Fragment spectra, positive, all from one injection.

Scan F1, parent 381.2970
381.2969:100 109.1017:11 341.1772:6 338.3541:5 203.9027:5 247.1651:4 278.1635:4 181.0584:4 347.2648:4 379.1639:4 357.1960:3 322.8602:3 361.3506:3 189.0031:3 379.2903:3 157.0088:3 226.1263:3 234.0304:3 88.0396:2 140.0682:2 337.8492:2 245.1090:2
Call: Tentative composition C23H41O4+. A better scan would help confirm this. Retention time: 460 s.

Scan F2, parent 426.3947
408.3826:100[C26H50NO2+ (H2O lost)] 426.3941:56[precursor] 242.2837:40[C16H36N+ (C10H16O3 lost)] 409.3885:33 184.1313:32 166.1237:21[C10H16NO+] 285.2811:12[C18H37O2+ (C8H15NO lost)] 167.1339:9 385.2767:9 409.3514:9 82.0667:9 85.0271:8 166.0929:8 378.3762:8[C25H48NO+ (CH4O2 lost)] 148.9525:7 185.1052:7 385.2348:7 113.0206:7 236.1142:7 409.3177:7 138.1125:7 179.1535:7
Call: Tentative composition C26H52NO3+. Retention time: 464 s.

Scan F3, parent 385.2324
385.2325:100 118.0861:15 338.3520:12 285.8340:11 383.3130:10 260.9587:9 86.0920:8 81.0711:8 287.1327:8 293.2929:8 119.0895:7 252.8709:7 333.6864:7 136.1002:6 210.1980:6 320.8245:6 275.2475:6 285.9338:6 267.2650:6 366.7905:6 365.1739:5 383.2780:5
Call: Tentative composition C22H34NaO4+. This ion alone may not settle the call. Retention time: 465 s.

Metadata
Species: Homo sapiens
Acquired on: impact
Study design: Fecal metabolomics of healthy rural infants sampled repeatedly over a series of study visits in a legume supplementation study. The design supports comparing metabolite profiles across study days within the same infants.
Extract: ethanol-water (9:1)
Material: feces
Clinical group: healthy
Time: day 18
Method: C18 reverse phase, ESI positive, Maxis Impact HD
Dataset: Malawi Legume Study
Accession: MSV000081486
